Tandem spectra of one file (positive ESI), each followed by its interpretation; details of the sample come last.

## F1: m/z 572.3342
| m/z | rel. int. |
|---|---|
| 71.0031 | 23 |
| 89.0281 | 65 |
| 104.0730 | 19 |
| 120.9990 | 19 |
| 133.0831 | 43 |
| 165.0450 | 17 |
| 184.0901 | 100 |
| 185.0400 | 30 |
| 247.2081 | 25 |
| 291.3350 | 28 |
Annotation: No annotation. Observed at 914 s.

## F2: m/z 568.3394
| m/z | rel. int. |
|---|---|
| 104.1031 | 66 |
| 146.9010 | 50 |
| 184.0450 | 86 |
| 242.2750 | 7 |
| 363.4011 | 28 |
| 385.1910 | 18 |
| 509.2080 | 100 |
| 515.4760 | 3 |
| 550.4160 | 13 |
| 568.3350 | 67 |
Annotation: Ion formula probably C28H52NNaO7P+. A better scan would help confirm this. Some main peaks are unassigned, so the spectrum may be mixed. Observed at 919 s.

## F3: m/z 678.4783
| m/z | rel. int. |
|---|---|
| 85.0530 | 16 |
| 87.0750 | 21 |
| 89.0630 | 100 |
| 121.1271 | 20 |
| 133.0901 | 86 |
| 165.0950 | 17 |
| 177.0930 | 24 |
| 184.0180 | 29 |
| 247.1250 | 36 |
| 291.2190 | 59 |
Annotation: Composition C35H68NO11+; not identified further. A better scan would help confirm this. Some main peaks are unassigned, so the spectrum may be mixed. Observed at 914 s.

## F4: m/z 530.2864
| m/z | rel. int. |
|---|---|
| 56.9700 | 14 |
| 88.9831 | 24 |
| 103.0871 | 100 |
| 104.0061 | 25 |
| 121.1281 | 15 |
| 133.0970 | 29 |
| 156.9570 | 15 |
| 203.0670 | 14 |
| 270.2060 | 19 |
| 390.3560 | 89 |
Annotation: Composition C26H45NO8P+; not identified further. A better scan would help confirm this. Some main peaks are unassigned, so the spectrum may be mixed. Observed at 913 s.

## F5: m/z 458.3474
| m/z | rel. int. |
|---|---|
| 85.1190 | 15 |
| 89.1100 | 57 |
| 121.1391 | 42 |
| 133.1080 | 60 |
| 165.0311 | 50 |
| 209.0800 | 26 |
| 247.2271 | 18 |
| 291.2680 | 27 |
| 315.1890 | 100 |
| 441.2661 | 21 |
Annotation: Composition C25H48NO6+; not identified further. A better scan would help confirm this. Some main peaks are unassigned, so the spectrum may be mixed. Observed at 916 s.

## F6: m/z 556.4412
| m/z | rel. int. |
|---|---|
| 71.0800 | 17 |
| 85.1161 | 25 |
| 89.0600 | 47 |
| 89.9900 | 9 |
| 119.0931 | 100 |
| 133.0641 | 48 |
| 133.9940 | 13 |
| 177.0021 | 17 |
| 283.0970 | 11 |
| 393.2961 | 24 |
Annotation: Ion formula probably C28H62NO9+. A better scan would help confirm this. Confidence 0.88. Observed at 914 s.
Peak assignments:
- 89.0600 = C4H9O2+
- 133.0641 = C9H9O+

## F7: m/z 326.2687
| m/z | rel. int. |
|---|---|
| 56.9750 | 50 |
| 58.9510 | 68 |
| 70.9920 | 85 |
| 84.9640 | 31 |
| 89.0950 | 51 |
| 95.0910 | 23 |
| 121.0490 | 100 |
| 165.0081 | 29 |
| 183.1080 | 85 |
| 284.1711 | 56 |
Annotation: Composition C19H36NO3+; not identified further. A better scan would help confirm this. Some main peaks are unassigned, so the spectrum may be mixed. Observed at 919 s.

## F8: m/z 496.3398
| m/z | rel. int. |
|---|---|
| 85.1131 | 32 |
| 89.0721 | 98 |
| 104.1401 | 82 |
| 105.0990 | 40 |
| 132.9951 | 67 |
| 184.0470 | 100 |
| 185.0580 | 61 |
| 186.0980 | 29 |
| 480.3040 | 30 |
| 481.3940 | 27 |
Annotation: Ion formula probably C24H51NO7P+. Some main peaks are unassigned, so the spectrum may be mixed. Observed at 914 s.

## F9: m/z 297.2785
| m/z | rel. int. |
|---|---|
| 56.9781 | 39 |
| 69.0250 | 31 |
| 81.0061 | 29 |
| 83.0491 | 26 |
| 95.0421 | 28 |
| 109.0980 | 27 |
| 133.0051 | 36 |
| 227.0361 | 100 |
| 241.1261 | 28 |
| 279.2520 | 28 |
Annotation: Unknown. Observed at 918 s.

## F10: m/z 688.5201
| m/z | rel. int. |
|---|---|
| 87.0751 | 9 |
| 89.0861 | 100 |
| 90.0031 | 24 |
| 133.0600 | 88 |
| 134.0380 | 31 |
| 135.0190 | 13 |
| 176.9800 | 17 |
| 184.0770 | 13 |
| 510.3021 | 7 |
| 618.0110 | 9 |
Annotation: Ion formula probably C34H74NO12+. A better scan would help confirm this. Some main peaks are unassigned, so the spectrum may be mixed. Observed at 915 s.

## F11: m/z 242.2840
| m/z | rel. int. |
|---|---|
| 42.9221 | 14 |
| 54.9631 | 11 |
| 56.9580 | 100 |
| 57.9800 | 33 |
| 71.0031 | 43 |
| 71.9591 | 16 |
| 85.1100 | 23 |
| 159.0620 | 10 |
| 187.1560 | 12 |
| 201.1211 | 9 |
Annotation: Ion formula probably C16H36N+. Some main peaks are unassigned, so the spectrum may be mixed. Observed at 914 s.

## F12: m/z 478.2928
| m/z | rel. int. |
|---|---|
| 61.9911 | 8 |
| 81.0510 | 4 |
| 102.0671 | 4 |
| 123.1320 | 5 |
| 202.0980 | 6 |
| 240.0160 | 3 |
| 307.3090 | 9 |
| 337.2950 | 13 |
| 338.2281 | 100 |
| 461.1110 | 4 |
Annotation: Composition C23H45NO7P+; not identified further. A better scan would help confirm this. Observed at 918 s.

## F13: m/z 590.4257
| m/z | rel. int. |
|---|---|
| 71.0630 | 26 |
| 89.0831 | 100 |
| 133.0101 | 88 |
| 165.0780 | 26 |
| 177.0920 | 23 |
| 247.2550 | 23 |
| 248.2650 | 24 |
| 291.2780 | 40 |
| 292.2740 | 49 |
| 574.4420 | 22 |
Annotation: Ion formula probably C31H60NO9+. A better scan would help confirm this. Some main peaks are unassigned, so the spectrum may be mixed. Observed at 914 s.

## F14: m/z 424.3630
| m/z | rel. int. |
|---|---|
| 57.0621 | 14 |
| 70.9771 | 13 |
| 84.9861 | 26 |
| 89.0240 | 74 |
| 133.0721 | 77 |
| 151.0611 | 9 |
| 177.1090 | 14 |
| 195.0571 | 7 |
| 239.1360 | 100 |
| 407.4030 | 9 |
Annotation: Composition C22H50NO6+; not identified further. A better scan would help confirm this. Observed at 913 s.

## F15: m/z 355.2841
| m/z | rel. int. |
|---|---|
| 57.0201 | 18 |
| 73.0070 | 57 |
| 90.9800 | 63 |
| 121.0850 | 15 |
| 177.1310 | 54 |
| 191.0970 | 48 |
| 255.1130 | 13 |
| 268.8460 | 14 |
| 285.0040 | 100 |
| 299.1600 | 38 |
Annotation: Ion formula probably C21H39O4+. Some main peaks are unassigned, so the spectrum may be mixed. Observed at 914 s.

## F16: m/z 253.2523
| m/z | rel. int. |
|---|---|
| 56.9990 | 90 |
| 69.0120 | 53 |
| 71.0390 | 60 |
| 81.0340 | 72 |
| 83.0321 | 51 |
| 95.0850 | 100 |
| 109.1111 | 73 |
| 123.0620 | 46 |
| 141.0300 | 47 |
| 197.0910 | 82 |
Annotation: Ion formula probably C17H33O+. Some main peaks are unassigned, so the spectrum may be mixed. Observed at 913 s.

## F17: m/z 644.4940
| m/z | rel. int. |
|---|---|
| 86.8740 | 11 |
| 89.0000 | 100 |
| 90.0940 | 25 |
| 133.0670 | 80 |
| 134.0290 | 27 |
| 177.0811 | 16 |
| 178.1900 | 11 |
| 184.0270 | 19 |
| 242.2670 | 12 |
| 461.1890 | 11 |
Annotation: Composition C32H70NO11+; not identified further. A better scan would help confirm this. Some main peaks are unassigned, so the spectrum may be mixed. Observed at 915 s.

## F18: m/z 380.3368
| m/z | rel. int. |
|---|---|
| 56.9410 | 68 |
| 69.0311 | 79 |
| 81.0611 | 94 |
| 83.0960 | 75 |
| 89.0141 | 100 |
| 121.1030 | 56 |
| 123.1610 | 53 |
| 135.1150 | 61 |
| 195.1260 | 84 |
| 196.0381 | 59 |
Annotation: Composition C20H46NO5+; not identified further. A better scan would help confirm this. Some main peaks are unassigned, so the spectrum may be mixed. Observed at 918 s.

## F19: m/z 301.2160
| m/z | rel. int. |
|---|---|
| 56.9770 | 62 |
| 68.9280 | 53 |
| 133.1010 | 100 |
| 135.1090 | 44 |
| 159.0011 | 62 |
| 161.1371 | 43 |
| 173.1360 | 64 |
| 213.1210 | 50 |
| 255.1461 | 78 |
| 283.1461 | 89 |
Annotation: Ion formula probably C20H29O2+. Some main peaks are unassigned, so the spectrum may be mixed. Observed at 915 s.

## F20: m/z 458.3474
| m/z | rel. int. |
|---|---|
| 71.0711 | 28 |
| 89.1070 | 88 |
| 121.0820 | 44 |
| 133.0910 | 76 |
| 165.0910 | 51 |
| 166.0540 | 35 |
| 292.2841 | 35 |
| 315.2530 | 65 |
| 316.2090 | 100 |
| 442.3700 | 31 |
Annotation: Composition C25H48NO6+; not identified further. A better scan would help confirm this. Some main peaks are unassigned, so the spectrum may be mixed. Observed at 917 s.

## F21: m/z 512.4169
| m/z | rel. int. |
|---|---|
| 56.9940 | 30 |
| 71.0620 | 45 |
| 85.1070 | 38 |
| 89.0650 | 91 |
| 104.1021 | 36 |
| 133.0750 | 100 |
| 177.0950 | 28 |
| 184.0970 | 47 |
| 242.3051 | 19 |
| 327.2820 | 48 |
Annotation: Ion formula probably C26H58NO8+. A better scan would help confirm this. Some main peaks are unassigned, so the spectrum may be mixed. Observed at 917 s.

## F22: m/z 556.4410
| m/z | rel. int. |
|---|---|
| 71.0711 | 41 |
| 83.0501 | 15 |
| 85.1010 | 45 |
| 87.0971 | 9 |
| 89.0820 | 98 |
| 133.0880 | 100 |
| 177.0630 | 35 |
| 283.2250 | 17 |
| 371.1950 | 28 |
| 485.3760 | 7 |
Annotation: Ion formula probably C28H62NO9+. Confidence 0.90. Observed at 913 s.
Peak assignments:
- 85.1010 = C6H13+
- 283.2250 = C17H31O3+

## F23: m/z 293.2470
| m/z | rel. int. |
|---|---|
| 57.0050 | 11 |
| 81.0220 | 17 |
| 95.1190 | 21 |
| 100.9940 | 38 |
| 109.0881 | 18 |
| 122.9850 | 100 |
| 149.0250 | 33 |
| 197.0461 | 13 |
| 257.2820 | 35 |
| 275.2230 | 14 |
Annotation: Composition C19H33O2+; not identified further. A better scan would help confirm this. Some main peaks are unassigned, so the spectrum may be mixed. Observed at 915 s.

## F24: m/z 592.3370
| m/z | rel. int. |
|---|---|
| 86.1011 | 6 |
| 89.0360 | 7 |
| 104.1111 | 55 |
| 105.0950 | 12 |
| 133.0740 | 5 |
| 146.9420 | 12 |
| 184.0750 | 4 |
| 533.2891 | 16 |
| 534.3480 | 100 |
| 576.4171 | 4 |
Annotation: Ion formula probably C30H52NNaO7P+. Observed at 914 s.

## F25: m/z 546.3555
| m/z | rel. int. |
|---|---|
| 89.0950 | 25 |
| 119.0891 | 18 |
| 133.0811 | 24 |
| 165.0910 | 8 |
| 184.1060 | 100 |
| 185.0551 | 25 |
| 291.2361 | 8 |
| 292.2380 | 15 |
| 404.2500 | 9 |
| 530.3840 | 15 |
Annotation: Composition C28H53NO7P+; not identified further. A better scan would help confirm this. Some main peaks are unassigned, so the spectrum may be mixed. Observed at 919 s.

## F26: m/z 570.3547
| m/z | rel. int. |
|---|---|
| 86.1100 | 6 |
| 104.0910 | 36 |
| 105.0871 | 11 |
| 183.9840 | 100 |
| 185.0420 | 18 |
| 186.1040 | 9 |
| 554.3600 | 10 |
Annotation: Composition C30H53NO7P+; not identified further. A better scan would help confirm this. Some main peaks are unassigned, so the spectrum may be mixed. Observed at 914 s.

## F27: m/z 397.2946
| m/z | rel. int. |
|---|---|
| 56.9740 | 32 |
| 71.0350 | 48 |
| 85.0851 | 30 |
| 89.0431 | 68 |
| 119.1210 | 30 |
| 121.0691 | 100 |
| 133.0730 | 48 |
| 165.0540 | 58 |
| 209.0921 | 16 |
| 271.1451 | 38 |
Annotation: Composition C23H41O5+; not identified further. A better scan would help confirm this. Observed at 919 s.

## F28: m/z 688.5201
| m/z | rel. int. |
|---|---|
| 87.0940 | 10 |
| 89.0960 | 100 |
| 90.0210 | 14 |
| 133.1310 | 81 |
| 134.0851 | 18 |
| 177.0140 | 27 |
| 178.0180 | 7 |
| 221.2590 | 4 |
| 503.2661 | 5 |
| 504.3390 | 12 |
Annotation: Ion formula probably C34H74NO12+. A better scan would help confirm this. Some main peaks are unassigned, so the spectrum may be mixed. Observed at 913 s.

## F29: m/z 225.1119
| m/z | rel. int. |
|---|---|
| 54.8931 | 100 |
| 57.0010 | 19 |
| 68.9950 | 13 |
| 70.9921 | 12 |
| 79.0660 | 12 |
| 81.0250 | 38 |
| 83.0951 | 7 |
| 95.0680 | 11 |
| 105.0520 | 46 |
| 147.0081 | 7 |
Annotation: Composition C12H17O4+; not identified further. A better scan would help confirm this. Observed at 919 s.

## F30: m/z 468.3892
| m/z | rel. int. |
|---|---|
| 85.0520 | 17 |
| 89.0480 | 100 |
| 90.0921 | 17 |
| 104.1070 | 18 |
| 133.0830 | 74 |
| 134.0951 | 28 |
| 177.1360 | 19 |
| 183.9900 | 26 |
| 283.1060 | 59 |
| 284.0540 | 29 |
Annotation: Ion formula probably C24H54NO7+. A better scan would help confirm this. Some main peaks are unassigned, so the spectrum may be mixed. Observed at 913 s.

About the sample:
Organism: Homo sapiens
Mass spectrometer: Orbitrap Eclipse
Material: plasma (NIST SRM 1950 reference material)
Method: MS/MS in quadrupole linear ion trap
Data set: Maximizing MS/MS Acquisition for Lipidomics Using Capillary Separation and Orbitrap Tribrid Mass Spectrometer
Keywords: lipidomics, nanoLC, tribrid instrument
Repository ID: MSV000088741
